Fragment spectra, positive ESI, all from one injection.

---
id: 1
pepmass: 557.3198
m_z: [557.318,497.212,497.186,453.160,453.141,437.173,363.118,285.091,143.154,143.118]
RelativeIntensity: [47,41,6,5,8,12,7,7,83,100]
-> Low-mass fragments fit 143.154 C8H19N2+, 143.118 C7H15N2O+. RT = 37 s

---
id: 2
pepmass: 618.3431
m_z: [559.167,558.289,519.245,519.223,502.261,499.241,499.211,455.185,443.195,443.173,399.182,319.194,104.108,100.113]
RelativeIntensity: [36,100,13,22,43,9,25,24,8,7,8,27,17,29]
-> Low-mass fragments fit 104.108 C5H14NO+, 100.113 C6H14N+. Possible markers: 104.108 (choline). RT = 71 s

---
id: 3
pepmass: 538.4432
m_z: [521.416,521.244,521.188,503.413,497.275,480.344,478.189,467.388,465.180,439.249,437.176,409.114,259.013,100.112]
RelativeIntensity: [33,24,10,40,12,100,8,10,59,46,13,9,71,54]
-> Mass differences fit NH3 to 521.416. Low-mass fragments fit 100.112 C6H14N+. RT = 111 s

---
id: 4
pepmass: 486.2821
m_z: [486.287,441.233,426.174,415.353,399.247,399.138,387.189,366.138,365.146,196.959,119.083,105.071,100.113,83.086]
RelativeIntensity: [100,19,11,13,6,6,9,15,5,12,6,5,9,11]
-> Low-mass fragments fit 105.071 C8H9+, 83.086 C6H11+. RT = 66 s

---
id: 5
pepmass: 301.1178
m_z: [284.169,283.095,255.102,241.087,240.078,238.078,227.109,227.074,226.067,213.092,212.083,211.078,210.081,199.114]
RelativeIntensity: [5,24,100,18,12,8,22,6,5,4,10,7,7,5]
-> The ion is C16H17N2O4+. This scan alone may not settle the call. RT = 21 s

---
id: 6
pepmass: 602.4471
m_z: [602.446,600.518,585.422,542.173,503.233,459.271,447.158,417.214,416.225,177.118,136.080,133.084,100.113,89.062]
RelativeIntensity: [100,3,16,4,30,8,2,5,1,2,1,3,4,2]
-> Best ion formula, uncertain: C29H64NO11+. This scan alone may not settle the call. RT = 53 s

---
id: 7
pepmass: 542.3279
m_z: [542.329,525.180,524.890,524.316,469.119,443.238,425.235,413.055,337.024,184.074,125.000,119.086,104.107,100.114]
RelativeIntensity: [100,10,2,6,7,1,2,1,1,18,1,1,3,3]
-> Mass differences fit H2O to 524.316. Low-mass fragments fit 104.107 C5H14NO+. Possible markers: 104.107 (choline). RT = 59 s

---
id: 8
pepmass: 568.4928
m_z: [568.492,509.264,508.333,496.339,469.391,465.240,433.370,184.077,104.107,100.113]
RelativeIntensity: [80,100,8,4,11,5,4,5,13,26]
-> Low-mass fragments fit 104.107 C5H14NO+, 100.113 C6H14N+. RT = 89 s

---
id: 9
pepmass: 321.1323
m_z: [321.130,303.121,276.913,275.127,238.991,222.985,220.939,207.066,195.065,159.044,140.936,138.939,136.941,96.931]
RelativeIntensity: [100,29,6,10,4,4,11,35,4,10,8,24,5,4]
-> Mass differences fit H2O to 303.121, CH2O2 to 275.127. RT = 24 s

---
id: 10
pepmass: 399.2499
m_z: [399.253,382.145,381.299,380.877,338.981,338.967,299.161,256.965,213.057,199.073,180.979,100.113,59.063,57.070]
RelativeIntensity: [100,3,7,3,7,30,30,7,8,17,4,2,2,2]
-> The ion is C18H40O7P+. RT = 9 s

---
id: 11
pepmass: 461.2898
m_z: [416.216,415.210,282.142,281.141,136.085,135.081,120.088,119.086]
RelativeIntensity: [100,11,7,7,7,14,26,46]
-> Low-mass fragments fit 135.081 C9H11O+, 119.086 C9H11+. RT = 32 s

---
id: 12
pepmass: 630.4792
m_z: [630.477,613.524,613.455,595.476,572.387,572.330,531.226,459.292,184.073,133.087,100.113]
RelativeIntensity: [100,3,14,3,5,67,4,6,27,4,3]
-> Mass differences fit NH3 to 613.455. Low-mass fragments fit 133.087 C6H13O3+. RT = 79 s

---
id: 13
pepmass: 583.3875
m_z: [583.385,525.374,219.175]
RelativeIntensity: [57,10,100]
assignment: ["C33H51N4O5+ (precursor)",null,"C15H23O+"]
-> Best ion formula, uncertain: C33H51N4O5+. Confidence 0.57. RT = 145 s.
Possible structures for C33H47N3O5 [M+NH4]+ (probability): CC(C)(C)c1cc(Cn2c(=O)[nH]c(=O)n(Cc3cc(C(C)(C)C)c(O)c(C(C)(C)C)c3)c2=O)cc(C(C)(C)C)c1O 0.46 | none of these 0.54

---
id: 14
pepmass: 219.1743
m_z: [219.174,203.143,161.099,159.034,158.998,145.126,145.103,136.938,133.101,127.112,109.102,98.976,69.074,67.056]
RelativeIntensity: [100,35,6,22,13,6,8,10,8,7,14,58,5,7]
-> C15H23O+; most likely C15H22O as [M+H]+. No structure assigned. RT = 31 s

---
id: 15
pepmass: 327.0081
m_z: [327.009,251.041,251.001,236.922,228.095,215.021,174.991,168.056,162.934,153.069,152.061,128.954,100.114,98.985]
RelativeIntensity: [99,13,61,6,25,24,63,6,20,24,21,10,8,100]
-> C9H19Cl3O4P+; most likely C9H18Cl3O4P as [M+H]+. No structure assigned. RT = 6 s

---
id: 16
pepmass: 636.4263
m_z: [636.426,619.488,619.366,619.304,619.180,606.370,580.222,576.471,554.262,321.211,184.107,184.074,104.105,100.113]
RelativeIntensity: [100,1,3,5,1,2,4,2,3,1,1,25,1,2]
assignment: ["C32H63NO9P+ (precursor)",null,null,null,null,null,null,null,null,null,null,"C5H15NO4P+",null,"C6H14N+"]
-> Best ion formula, uncertain: C32H63NO9P+. This scan alone may not settle the call. Confidence 0.58. RT = 143 s.
Possible structures for C32H63NO9P [M]+ (probability): CCCCCCCCCCCCCCCC(=O)OCCC(COP(=O)(O)OCC[N+](C)(C)C)OC(=O)CCCCCC=O 0.12 | CCCCCC=CCC=CCCCCCCCCCC(=O)OCC(COP(=O)(O)OCC[N+](C)(C)C)OCOCCOC 0.08 | none of these 0.80

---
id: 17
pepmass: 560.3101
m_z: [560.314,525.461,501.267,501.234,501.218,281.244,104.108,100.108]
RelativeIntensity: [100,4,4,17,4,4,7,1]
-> Best ion formula, uncertain: C26H52KNO7P+. This scan alone may not settle the call. RT = 111 s

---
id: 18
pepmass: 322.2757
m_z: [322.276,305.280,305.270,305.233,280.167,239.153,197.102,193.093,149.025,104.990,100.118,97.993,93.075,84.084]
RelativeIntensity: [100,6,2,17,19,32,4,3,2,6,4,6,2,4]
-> Best ion formula, uncertain: C20H36NO2+. This scan alone may not settle the call. RT = 105 s

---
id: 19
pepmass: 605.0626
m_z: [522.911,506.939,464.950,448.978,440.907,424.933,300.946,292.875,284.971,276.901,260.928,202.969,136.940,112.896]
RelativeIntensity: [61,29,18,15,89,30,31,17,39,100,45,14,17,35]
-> Likely inorganic or metal-containing ion. Confidence 0.80. RT = 22 s

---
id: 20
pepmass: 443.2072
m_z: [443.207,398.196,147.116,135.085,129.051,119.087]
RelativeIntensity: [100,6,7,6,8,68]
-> Best ion formula, uncertain: C25H31O7+. Another ion of the same compound would help confirm this. RT = 45 s

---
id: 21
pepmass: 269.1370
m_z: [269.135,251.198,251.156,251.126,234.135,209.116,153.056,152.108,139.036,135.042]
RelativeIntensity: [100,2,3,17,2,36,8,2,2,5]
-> Mass differences fit H2O to 251.126, C2H4O2 to 209.116. RT = 29 s

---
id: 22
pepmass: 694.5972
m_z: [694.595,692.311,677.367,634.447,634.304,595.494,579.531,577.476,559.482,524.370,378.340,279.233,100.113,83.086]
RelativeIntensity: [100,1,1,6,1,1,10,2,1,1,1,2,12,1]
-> Low-mass fragments fit 100.113 C6H14N+, 83.086 C6H11+. RT = 140 s

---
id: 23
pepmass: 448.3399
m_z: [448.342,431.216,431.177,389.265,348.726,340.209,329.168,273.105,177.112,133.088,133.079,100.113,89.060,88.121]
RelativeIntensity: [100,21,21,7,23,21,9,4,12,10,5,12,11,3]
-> Mass differences fit C3H9N to 389.265. Low-mass fragments fit 100.113 C6H14N+, 89.060 C4H9O2+. Possible markers: 89.060 (polyethylene glycol unit). RT = 103 s

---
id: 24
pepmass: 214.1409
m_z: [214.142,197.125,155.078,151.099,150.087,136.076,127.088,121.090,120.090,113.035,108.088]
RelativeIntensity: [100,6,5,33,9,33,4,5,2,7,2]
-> The ion is C9H21NNaO3+. Another ion of the same compound would help confirm this. RT = 26 s

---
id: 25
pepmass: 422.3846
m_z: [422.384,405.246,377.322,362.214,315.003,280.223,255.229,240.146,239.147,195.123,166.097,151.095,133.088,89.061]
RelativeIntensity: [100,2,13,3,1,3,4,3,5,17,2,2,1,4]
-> Best ion formula, uncertain: C23H52NO5+. This scan alone may not settle the call. RT = 126 s

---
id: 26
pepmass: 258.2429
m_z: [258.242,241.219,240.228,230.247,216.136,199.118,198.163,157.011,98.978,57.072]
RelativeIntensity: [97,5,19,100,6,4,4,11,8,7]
assignment: ["C15H32NO2+ (precursor)",null,null,"C14H32NO+ loss of CO",null,null,null,null,null,null]
-> C15H32NO2+; most likely C15H31NO2 as [M+H]+. No structure assigned. This scan alone may not settle the call. Confidence 0.87. RT = 75 s

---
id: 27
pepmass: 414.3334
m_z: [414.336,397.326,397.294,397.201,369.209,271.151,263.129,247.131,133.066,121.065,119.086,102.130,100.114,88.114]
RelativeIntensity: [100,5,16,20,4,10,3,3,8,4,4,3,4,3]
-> Low-mass fragments fit 121.065 C8H9O+, 119.086 C9H11+. RT = 87 s

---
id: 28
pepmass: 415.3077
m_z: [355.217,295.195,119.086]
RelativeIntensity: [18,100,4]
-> Tentative formulas, best first: C24H39N4O2+ (score 0.09, explains 74%). RT = 132 s

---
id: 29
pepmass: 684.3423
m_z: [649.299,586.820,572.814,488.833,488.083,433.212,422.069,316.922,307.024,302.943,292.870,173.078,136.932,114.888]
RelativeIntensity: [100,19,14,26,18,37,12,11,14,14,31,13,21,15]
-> The ion is C30H54NO16+. This scan alone may not settle the call. RT = 23 s

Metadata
Run type: pooled QC
Method: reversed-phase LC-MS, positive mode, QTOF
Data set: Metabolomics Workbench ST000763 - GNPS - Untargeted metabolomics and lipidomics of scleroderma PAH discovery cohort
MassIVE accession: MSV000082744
